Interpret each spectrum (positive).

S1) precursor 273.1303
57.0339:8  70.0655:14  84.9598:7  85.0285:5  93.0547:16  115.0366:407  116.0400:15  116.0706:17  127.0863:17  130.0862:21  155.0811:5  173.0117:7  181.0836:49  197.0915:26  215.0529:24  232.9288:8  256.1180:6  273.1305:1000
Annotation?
Best ion formula, uncertain: C11H22NaO6+. Retention 31 s.
Peak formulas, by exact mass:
  m/z 273.1305 precursor
  m/z 215.0529 C7H12NaO6+ loss of C4H10
  m/z 181.0836 C8H14NaO3+ loss of C3H8O3
  m/z 115.0366 C3H8NaO3+ loss of C8H14O3
  m/z 93.0547 C3H9O3+ loss of C8H13NaO3

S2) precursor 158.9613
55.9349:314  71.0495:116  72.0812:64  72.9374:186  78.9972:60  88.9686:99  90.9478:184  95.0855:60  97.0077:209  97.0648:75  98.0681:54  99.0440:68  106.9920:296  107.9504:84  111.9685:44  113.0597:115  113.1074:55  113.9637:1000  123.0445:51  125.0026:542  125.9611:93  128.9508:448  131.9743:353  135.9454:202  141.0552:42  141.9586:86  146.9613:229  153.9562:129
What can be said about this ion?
Reads as inorganic or metal-containing ion. Retention 31 s.

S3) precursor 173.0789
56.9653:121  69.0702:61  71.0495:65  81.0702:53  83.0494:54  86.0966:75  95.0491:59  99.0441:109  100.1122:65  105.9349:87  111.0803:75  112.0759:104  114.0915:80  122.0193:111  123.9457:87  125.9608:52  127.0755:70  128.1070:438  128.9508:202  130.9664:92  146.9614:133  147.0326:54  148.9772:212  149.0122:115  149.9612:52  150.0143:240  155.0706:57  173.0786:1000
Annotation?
No confident formula. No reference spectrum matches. Retention 28 s.

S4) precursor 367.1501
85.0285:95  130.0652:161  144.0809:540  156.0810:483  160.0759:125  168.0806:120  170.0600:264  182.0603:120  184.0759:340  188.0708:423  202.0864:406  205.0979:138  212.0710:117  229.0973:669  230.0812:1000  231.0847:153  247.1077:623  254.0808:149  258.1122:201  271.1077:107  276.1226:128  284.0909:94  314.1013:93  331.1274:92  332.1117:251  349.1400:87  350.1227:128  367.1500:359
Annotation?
Losses from the precursor: NH3 to 350.1227, H2O + NH3 to 332.1117, C6H10O5 to 205.0979. Formula candidates: C17H23N2O7+ 0.83; C18H27N2O2S2+ 0.10. If right, neutral C17H22N2O7, [M+H]+. Under C17H23N2O7+: assigned ions: 350.1227 C17H20NO7+, 349.1400 C17H21N2O6+, 332.1117 C17H18NO6+, 331.1274 C17H19N2O5+, 314.1013 C17H16NO5+, 284.0909 C16H14NO4+, 276.1226 C15H18NO4+, 271.1077 C15H15N2O3+, 258.1122 C15H16NO3+, 254.0808 C15H12NO3+, 247.1077 C13H15N2O3+, 230.0812 C13H12NO3+, 229.0973 C13H13N2O2+, 205.0979 C11H13N2O2+, 202.0864 C12H12NO2+, 188.0708 C11H10NO2+, 184.0759 C12H10NO+, 182.0603 C12H8NO+, 170.0600 C11H8NO+, 168.0806 C12H10N+, 160.0759 C10H10NO+, 156.0810 C11H10N+, 144.0809 C10H10N+, 130.0652 C9H8N+, 85.0285 C4H5O2+. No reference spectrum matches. Retention 29 s.

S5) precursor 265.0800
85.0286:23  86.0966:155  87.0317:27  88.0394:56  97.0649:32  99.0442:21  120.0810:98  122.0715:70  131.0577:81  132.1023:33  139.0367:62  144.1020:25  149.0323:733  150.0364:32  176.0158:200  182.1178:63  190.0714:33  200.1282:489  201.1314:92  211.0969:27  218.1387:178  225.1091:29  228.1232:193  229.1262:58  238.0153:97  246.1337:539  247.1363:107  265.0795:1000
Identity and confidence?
The ion is C10H14N2NaO5+. This scan alone may not settle the call. Retention 32 s.

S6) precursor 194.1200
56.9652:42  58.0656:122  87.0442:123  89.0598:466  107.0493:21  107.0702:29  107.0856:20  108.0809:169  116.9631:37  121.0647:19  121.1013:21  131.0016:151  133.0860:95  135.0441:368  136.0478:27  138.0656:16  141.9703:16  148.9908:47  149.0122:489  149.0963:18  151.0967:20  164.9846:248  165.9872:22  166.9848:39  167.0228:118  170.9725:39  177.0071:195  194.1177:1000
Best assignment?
C11H16NO2+; most likely C11H15NO2 as [M+H]+. No structure assigned. Retention 30 s.

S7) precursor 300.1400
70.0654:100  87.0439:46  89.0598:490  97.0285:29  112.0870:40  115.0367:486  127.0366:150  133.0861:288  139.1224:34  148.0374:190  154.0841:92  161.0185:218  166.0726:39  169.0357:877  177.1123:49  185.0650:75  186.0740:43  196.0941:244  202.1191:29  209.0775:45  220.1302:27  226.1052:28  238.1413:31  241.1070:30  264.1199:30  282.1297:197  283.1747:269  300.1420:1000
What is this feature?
Losses from the precursor: H2O to 282.1297. By mass alone: 89.0598 C4H9O2+, 87.0439 C4H7O2+, 70.0654 C4H8N+. Possible markers: 89.0598 (polyethylene glycol unit). Formula candidates: C12H23NNaO6+ 0.14. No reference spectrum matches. Retention 30 s.

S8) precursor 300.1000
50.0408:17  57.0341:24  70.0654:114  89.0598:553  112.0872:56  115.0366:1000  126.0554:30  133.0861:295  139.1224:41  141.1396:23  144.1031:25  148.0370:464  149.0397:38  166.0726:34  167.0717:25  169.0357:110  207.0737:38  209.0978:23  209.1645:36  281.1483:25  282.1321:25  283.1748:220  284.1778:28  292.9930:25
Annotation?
By mass alone: 89.0598 C4H9O2+, 70.0654 C4H8N+. Possible markers: 89.0598 (polyethylene glycol unit). No confident formula. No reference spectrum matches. Retention 27 s.

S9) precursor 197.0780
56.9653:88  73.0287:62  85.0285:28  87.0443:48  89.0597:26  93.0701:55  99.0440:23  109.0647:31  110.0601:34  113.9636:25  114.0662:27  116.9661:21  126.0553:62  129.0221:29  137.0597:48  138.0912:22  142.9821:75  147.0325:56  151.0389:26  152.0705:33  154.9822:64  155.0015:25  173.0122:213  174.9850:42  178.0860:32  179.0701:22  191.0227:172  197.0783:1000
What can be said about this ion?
Best ion formula, uncertain: C8H14NaO4+. This scan alone may not settle the call. Retention 29 s.

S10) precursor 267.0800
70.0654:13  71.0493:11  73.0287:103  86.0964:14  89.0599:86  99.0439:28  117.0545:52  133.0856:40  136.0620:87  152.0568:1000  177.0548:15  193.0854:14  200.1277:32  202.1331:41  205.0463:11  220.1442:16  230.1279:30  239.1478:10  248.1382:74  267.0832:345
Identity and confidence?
By mass alone: 89.0599 C4H9O2+, 73.0287 C3H5O2+. No confident formula. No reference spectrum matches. Retention 27 s.

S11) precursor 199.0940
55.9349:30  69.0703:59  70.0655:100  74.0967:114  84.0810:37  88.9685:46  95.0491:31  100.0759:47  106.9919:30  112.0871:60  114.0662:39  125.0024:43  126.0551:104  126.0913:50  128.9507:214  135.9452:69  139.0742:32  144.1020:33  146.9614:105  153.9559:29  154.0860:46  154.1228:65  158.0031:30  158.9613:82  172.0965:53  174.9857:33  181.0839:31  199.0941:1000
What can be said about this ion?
Losses from the precursor: H2O to 181.0839, C2H4O2 to 139.0742. By mass alone: 70.0655 C4H8N+, 69.0703 C5H9+. Possible markers: 70.0655 (proline immonium). No confident formula. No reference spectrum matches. Retention 28 s.

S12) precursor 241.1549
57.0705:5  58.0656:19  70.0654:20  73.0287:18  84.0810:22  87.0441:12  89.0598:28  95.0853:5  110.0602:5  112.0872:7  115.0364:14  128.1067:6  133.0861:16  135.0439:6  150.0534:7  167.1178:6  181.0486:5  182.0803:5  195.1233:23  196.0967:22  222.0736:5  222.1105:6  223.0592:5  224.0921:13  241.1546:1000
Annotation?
C12H21N2O3+; most likely C12H17NO3 as [M+NH4]+. No structure assigned. Retention 26 s.
Peak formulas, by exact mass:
  m/z 241.1546 precursor
  m/z 196.0967 C10H14NO3+ loss of C2H7N
  m/z 182.0803 C9H12NO3+ loss of C3H9N
  m/z 167.1178 C9H15N2O+ loss of C3H6O2
  m/z 128.1067 C7H14NO+ loss of C5H7NO2
  m/z 110.0602 C6H8NO+ loss of C6H13NO2
  m/z 95.0853 C7H11+ loss of C5H10N2O3
  m/z 87.0441 C4H7O2+ loss of C8H14N2O
  m/z 84.0810 C5H10N+ loss of C7H11NO3
  m/z 73.0287 C3H5O2+ loss of C9H16N2O
  m/z 70.0654 C4H8N+ loss of C8H13NO3
  m/z 58.0656 C3H8N+ loss of C9H13NO3
  m/z 57.0705 C4H9+ loss of C8H12N2O3

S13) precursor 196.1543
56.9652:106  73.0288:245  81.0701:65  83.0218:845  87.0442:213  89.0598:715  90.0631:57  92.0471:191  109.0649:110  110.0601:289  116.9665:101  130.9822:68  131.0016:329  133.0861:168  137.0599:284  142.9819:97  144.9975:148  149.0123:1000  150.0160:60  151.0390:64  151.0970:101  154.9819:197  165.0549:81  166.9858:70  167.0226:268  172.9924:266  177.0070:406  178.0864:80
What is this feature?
The ion is C8H22NO4+. Retention 26 s.

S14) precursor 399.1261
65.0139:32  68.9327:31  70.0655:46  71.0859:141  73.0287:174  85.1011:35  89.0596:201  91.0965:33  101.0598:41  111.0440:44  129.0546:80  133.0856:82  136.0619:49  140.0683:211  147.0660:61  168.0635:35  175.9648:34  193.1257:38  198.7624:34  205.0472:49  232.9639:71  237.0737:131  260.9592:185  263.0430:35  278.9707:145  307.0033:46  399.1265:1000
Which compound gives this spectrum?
Losses from the precursor: C6H10O5 to 237.0737. By mass alone: 89.0596 C4H9O2+, 85.1011 C6H13+, 73.0287 C3H5O2+, 71.0859 C5H11+, 70.0655 C4H8N+. Possible markers: 89.0596 (polyethylene glycol unit), 70.0655 (proline immonium). No confident formula. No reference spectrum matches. Retention 27 s.

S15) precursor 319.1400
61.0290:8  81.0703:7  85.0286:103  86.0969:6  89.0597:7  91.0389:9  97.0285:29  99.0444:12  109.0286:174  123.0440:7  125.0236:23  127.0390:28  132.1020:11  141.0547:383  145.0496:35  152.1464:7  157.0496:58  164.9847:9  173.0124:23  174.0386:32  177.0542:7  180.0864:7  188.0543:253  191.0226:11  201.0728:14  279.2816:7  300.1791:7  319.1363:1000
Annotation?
By mass alone: 85.0286 C4H5O2+. Formula candidates: C15H19N4O4+ 0.28. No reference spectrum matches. Retention 30 s.

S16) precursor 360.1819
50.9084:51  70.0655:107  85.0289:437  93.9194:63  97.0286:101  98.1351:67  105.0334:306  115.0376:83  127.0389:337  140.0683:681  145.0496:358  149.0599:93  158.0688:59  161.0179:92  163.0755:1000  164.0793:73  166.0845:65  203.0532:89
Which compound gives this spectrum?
Best ion formula, uncertain: C20H26NO5+. This scan alone may not settle the call. Retention 28 s.
Peak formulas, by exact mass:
  m/z 163.0755 C10H11O2+ loss of C10H15NO3
  m/z 149.0599 C9H9O2+
  m/z 145.0496 C6H9O4+
  m/z 127.0389 C6H7O3+
  m/z 105.0334 C7H5O+
  m/z 97.0286 C5H5O2+
  m/z 85.0289 C4H5O2+
  m/z 70.0655 C4H8N+

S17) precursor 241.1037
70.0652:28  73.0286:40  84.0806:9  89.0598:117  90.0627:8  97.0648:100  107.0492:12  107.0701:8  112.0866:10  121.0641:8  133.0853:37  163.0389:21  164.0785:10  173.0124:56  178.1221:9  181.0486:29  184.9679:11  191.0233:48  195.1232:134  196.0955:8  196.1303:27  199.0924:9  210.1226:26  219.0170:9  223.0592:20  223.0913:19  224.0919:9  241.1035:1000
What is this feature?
By mass alone: 107.0701 C4H11O3+, 89.0598 C4H9O2+, 73.0286 C3H5O2+. Possible markers: 89.0598 (polyethylene glycol unit). No confident formula. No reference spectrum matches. Retention 31 s.

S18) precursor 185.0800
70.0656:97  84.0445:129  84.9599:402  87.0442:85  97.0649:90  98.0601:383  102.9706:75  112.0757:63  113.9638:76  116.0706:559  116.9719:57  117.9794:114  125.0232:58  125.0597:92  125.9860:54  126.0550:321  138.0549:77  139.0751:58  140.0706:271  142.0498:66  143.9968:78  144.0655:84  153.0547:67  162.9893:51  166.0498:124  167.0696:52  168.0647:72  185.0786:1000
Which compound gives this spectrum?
Losses from the precursor: CH4O to 153.0547, CH2O2 to 139.0751, C2H4O2 to 125.0597. By mass alone: 144.0655 C6H10NO3+, 142.0498 C6H8NO3+, 116.0706 C5H10NO2+, 87.0442 C4H7O2+. No confident formula. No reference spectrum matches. Retention 27 s.

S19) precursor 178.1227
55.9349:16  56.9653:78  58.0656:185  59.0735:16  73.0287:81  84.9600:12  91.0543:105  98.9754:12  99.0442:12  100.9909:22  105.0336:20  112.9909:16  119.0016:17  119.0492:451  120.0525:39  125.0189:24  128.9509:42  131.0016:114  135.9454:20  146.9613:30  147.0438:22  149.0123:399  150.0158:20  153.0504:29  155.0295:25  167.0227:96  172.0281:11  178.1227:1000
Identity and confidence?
[M]+ of C11H16NO; a weak lead is trimethyl(phenacyl)azanium, C[N+](C)(C)CC(=O)c1ccccc1 or something close to it. Retention 30 s.

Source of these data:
Sample origin: Homo sapiens
Mass spectrometer: Q Exactive
Study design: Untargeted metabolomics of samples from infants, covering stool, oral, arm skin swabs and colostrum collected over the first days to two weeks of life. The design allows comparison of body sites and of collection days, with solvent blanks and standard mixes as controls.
Extract: ethanol-water (9:1)
Time: day 3
Material: feces
Method: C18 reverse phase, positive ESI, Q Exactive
Tags: SEED, untargeted metabolomics, fecal
